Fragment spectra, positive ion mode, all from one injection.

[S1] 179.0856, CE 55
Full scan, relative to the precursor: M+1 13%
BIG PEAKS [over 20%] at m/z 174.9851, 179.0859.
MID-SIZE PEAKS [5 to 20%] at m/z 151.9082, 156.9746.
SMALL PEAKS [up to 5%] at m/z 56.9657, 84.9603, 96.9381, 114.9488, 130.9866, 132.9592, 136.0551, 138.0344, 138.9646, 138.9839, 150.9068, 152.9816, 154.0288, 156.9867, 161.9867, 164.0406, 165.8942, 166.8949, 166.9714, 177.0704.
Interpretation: Best ion formula, uncertain: C14H11+. A better scan would help confirm this. It comes off at 16.9 min.

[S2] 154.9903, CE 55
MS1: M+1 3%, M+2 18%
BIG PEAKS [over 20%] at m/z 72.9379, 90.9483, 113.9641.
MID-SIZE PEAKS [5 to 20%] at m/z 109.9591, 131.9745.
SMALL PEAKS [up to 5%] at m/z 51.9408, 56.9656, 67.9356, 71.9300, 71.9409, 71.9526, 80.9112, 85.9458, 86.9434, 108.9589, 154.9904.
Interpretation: Reads as inorganic or metal-containing ion. Estimated probability 0.80. It comes off at 16.9 min.

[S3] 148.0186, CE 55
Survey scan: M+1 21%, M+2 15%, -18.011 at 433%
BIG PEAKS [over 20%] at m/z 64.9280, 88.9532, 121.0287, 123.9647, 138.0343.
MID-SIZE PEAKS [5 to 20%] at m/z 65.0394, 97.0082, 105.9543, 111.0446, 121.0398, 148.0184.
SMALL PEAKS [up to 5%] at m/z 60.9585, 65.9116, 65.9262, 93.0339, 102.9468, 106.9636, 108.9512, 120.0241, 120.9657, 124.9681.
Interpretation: Reads as inorganic or metal-containing ion. A better scan would help confirm this. Estimated probability 0.78. It comes off at 16.9 min.

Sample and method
Organism: Bacteroides fragilis
Mass spectrometer: Thermo Q-Exactive HF
Time: 24 h
Method: Fmoc-derivatization-LC-HRMS
Material: microbial cells
Treatment: 13C-labelled inulin tracer
Strain: ATCC 25285
Sample: sample source: Bacteroides fragilis cells
Data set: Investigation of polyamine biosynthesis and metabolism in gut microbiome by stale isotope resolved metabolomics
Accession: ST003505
